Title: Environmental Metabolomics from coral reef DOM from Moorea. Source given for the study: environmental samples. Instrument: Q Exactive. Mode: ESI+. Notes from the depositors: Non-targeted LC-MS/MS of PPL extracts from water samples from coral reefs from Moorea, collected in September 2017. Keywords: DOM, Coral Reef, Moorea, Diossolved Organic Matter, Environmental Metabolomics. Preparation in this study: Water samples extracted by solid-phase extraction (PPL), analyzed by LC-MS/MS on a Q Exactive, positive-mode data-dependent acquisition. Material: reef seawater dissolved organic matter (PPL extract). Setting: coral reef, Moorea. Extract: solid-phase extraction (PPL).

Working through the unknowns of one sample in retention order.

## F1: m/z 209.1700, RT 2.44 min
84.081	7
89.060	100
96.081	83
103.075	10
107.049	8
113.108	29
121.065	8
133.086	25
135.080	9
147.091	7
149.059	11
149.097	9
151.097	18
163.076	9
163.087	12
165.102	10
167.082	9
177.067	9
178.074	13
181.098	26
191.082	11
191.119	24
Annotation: No confident match or formula.

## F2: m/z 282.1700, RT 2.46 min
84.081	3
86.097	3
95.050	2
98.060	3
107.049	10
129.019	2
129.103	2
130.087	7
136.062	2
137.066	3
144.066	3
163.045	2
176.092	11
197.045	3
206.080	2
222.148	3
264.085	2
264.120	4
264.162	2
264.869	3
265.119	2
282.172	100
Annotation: C15H24NO4+; most likely C15H23NO4 as [M+H]+. No structure assigned. Confidence 0.74.
Peak assignments: 282.172: C15H24NO4+ precursor | 222.148: C13H20NO2+ (loss of C2H4O2) | 176.092: C7H14NO4+ (loss of C8H10) | 144.066: C6H10NO3+ (loss of C9H14O) | 130.087: C6H12NO2+ (loss of C9H12O2) | 129.019: C5H5O4+ (loss of C10H19N) | 107.049: C7H7O+ (loss of C8H17NO3) | 98.060: C5H8NO+ (loss of C10H16O3) | 95.050: C6H7O+ (loss of C9H17NO3) | 86.097: C5H12N+ (loss of C10H12O4) | 84.081: C5H10N+ (loss of C10H14O4)

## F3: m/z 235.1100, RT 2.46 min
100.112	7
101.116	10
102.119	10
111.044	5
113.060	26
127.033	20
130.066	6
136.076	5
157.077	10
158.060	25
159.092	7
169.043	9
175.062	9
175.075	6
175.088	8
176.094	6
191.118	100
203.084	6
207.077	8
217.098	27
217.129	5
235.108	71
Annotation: C12H15N2O3+; most likely C12H14N2O3 as [M+H]+. No structure assigned. Confidence 0.83.
Peak assignments: 235.108: C12H15N2O3+ precursor | 217.098: C12H13N2O2+ (loss of H2O) | 207.077: C10H11N2O3+ (loss of C2H4) | 191.118: C11H15N2O+ (loss of CO2) | 175.075: C11H11O2+ (loss of CH4N2O) | 159.092: C10H11N2+ (loss of C2H4O3) | 158.060: C10H8NO+ (loss of C2H7NO2) | 157.077: C10H9N2+ (loss of C2H6O3) | 136.076: C8H10NO+ (loss of C4H5NO2) | 130.066: C9H8N+ (loss of C3H7NO3) | 113.060: C6H9O2+ (loss of C6H6N2O) | 111.044: C6H7O2+ (loss of C6H8N2O)

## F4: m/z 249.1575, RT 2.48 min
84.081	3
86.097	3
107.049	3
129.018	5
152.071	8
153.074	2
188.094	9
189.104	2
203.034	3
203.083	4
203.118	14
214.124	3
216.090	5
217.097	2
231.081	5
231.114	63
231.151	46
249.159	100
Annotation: Not annotated.

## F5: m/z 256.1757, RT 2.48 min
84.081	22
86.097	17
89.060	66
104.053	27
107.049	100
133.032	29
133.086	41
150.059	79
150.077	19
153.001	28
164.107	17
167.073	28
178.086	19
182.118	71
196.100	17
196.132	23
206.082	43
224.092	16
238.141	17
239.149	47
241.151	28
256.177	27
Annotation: Composition C10H26NO6+; not identified further.

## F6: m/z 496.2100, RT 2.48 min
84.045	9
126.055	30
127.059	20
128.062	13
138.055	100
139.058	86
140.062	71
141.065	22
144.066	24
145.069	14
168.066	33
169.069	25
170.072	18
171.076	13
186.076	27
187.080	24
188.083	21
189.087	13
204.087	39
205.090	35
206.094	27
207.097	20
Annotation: Small ions: 171.076 C7H11N2O3+, 168.066 C8H10NO3+, 144.066 C6H10NO3+, 138.055 C7H8NO2+, 126.055 C6H8NO2+, 84.045 C4H6NO+.

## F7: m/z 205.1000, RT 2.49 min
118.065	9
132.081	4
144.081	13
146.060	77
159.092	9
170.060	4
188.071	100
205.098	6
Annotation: Unassigned.

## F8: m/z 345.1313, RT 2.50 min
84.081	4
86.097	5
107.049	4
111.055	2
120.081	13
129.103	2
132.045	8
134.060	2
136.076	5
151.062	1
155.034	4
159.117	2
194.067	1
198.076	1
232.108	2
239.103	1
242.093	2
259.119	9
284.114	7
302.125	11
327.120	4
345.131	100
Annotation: Ion formula probably C14H21N2O8+. The call may need more than this one scan. Confidence 0.59.
Peak assignments: 345.131: C14H21N2O8+ precursor | 327.120: C14H19N2O7+ (loss of H2O) | 302.125: C13H20NO7+ (loss of HNCO) | 284.114: C13H18NO6+ (loss of CH3NO2) | 239.103: C11H15N2O4+ (loss of C3H6O4) | 198.076: C9H12NO4+ (loss of C5H9NO4) | 159.117: C12H15+ (loss of C2H6N2O8) | 155.034: C7H7O4+ (loss of C7H14N2O4) | 136.076: C8H10NO+ | 134.060: C8H8NO+ | 132.045: C8H6NO+ | 129.103: C6H13N2O+ | 120.081: C8H10N+ | 111.055: C5H7N2O+ | 107.049: C7H7O+ | 86.097: C5H12N+ | 84.081: C5H10N+
Candidates for C14H17NO8 [M+NH4]+, with the chance of each: Acetaminophen glucuronide, CC(=O)Nc1ccc(OC2OC(C(=O)O)C(O)C(O)C2O)cc1, p=0.53 | something else, p=0.47

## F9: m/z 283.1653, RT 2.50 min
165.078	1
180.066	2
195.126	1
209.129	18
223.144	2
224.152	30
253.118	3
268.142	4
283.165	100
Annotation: Ion formula probably C14H23N2O4+. Confidence 0.55.
Peak assignments: 283.165: C14H23N2O4+ precursor | 268.142: C13H20N2O4+• | 253.118: C12H17N2O4+ (loss of C2H6) | 224.152: C12H20N2O2+• | 223.144: C12H19N2O2+ (loss of C2H4O2) | 209.129: C11H17N2O2+ (loss of C3H6O2) | 180.066: C9H10NO3+ (loss of C5H13NO)

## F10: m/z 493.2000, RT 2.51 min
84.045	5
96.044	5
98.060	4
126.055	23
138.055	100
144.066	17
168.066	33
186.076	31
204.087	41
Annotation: Small ions: 168.066 C8H10NO3+, 144.066 C6H10NO3+, 138.055 C7H8NO2+, 126.055 C6H8NO2+, 96.044 C5H6NO+, 84.045 C4H6NO+. Ranked ion formulas (unconfirmed): C24H33N2O7S+ (100% of fragment height).

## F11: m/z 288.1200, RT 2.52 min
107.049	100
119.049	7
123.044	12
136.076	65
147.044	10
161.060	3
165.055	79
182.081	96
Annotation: Small ions: 136.076 C8H10NO+, 123.044 C7H7O2+, 107.049 C7H7O+. Ranked ion formulas (unconfirmed): C11H18N3O6+ (98% of fragment height).

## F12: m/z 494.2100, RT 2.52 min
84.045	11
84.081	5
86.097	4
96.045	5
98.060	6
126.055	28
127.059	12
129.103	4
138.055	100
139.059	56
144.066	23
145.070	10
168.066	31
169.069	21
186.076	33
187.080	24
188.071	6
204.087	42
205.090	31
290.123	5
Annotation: Small ions: 168.066 C8H10NO3+, 144.066 C6H10NO3+, 138.055 C7H8NO2+, 126.055 C6H8NO2+, 98.060 C5H8NO+, 96.045 C5H6NO+, 84.045 C4H6NO+.

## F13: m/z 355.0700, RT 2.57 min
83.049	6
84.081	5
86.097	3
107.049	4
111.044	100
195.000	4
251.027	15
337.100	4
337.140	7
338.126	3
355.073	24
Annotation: Small ions: 111.044 C6H7O2+, 83.049 C5H7O+.

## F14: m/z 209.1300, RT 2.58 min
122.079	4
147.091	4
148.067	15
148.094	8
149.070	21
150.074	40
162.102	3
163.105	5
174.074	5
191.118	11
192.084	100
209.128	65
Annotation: Ion formula probably C11H17N2O2+. Some main peaks are unassigned, so the spectrum may be mixed.

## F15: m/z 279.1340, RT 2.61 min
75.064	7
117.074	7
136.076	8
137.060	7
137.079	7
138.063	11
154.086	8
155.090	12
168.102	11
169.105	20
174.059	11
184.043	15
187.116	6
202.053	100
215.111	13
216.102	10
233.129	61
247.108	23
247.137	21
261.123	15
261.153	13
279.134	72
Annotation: Ion formula probably C14H19N2O4+. A better scan would help confirm this.
